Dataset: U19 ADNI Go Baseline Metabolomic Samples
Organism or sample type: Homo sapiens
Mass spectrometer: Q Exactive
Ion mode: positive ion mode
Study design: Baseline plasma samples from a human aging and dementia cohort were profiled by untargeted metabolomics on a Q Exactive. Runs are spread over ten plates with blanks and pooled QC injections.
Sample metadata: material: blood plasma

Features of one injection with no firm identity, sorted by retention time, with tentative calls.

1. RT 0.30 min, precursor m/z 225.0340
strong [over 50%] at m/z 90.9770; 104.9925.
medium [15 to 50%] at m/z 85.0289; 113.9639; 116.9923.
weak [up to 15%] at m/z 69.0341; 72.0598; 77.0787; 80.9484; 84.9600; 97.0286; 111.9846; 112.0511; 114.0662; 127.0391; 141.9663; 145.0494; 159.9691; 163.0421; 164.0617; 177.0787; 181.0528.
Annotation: Ranked ion formulas (unconfirmed): C7H14O4PS+ (58% of fragment height). Small ions: 97.0286 C5H5O2+, 85.0289 C4H5O2+.

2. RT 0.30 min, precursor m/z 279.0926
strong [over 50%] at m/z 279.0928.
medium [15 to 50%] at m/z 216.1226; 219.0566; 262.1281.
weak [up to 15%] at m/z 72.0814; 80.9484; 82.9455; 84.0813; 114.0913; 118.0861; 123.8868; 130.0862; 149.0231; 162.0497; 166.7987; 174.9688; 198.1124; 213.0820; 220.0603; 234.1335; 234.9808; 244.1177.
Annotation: Small ions: 84.0813 C5H10N+.

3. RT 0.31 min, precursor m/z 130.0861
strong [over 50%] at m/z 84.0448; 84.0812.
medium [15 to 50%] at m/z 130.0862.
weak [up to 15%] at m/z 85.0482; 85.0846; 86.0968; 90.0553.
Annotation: Tentatively Pipecolic acid, O=C(O)C1CCCCN1 (C6H11NO2, [M+H]+). Likely class: Carboxylic acids and derivatives.
Candidates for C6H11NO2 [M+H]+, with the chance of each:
  Pipecolic acid, O=C(O)C1CCCCN1: 69%
  none of these: 31%
Peak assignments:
  84.0448: C4H6NO+ loss of C2H6O
  84.0812: C5H10N+ loss of CH2O2
  90.0553: C3H8NO2+ loss of C3H4
  130.0862: precursor

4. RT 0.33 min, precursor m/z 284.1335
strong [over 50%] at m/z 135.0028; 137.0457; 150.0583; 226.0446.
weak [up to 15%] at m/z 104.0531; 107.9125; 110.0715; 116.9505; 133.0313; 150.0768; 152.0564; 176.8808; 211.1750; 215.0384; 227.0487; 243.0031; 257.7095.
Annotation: Small ions: 137.0457 C5H5N4O+, 110.0715 C5H8N3+.

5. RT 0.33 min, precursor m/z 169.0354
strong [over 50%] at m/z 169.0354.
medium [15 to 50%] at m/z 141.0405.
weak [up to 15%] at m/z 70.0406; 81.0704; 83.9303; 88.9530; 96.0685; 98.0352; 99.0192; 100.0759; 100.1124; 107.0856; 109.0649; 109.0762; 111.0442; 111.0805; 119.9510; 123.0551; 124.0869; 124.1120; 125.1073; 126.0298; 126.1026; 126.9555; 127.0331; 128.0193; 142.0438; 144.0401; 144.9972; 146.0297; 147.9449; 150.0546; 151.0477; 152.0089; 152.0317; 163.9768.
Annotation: [M+H]+ of C5H4N4O3, probably Uric acid, O=c1[nH]c(=O)c2[nH]c(O)nc2[nH]1. Likely class: Imidazopyrimidines.
Candidates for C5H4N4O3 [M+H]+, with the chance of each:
  Uric acid, O=c1[nH]c(=O)c2[nH]c(O)nc2[nH]1: 78%
  2,4-dihydro-1H-pyrazolo[4,3-d]pyrimidine-3,5,7-trione, O=c1[nH]c(=O)c2[nH][nH]c(=O)c2[nH]1: 5%
  none of these: 17%
Peak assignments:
  98.0352: C3H4N3O+ loss of C2HNO2
  99.0192: C3H3N2O2+ loss of C2H2N2O
  126.0298: C4H4N3O2+ loss of HNCO
  141.0405: C4H5N4O2+ loss of CO
  169.0354: precursor

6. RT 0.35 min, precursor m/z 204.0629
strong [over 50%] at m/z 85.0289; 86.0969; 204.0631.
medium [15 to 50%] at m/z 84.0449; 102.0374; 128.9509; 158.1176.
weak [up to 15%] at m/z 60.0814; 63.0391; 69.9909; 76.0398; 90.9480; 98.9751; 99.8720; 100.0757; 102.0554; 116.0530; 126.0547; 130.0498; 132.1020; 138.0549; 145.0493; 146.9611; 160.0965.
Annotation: Best ion formula, uncertain: C9H11NNaO3+. Another ion of the same compound would help confirm this.

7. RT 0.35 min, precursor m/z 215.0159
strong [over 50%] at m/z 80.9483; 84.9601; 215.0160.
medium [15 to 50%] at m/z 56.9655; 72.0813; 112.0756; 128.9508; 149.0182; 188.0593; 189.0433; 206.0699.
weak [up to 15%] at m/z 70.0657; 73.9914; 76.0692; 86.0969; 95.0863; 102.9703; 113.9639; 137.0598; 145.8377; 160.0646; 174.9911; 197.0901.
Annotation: Unknown.

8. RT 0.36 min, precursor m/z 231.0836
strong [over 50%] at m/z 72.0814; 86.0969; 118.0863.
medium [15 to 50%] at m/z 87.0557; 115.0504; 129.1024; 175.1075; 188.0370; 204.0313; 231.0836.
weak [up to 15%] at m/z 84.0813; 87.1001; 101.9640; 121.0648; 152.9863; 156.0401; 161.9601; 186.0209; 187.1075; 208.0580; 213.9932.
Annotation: Small ions: 121.0648 C8H9O+, 115.0504 C4H7N2O2+.

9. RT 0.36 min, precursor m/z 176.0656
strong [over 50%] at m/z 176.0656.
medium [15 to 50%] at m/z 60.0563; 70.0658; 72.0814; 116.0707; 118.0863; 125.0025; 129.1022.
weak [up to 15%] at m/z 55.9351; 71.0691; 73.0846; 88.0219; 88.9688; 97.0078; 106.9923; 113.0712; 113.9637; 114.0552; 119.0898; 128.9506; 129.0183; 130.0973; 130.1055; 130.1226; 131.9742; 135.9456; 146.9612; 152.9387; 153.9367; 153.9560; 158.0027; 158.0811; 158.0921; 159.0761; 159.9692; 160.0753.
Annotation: Small ions: 129.0183 C5H5O4+, 113.0712 C5H9N2O+.

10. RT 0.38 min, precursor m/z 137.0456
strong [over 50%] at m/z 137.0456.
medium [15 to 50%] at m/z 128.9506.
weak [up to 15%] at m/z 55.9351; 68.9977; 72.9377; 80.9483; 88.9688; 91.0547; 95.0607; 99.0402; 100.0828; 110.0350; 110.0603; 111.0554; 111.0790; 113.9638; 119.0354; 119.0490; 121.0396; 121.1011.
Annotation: Composition C5H5N4O+; not identified further. A better scan would help confirm this.

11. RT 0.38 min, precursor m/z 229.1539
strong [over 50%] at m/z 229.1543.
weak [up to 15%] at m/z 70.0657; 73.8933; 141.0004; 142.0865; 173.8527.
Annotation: Composition C11H21N2O3+; not identified further. A better scan would help confirm this.

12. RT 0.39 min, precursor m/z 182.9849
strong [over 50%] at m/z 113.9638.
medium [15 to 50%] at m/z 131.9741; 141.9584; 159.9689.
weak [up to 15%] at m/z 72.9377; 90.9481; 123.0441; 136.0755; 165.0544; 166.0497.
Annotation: Likely inorganic or metal-containing ion.

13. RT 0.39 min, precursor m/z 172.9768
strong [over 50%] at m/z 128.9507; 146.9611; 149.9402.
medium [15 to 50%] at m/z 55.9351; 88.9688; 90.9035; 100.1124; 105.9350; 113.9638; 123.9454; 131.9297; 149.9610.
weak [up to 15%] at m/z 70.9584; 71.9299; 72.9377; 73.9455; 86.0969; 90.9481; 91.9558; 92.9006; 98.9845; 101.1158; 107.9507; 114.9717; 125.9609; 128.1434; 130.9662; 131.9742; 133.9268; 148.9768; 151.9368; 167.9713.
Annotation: Likely inorganic or metal-containing ion.

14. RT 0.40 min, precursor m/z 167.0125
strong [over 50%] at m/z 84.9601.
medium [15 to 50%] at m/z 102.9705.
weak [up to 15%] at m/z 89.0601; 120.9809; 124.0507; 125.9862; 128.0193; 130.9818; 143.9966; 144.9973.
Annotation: Likely inorganic or metal-containing ion.

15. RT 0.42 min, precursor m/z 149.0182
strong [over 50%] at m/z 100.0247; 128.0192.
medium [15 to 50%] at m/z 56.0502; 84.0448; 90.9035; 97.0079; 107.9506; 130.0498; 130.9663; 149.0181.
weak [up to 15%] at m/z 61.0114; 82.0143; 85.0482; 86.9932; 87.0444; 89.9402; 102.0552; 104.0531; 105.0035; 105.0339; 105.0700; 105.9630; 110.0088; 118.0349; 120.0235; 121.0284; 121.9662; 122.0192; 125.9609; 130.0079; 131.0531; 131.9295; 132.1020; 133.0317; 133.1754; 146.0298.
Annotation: Not annotated.

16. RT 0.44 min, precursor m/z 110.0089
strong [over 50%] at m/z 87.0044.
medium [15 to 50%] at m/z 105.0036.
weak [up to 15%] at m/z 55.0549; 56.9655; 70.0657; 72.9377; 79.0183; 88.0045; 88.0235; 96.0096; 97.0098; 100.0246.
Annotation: Reads as magnesium adduct ion (MgC3H4NO2+).
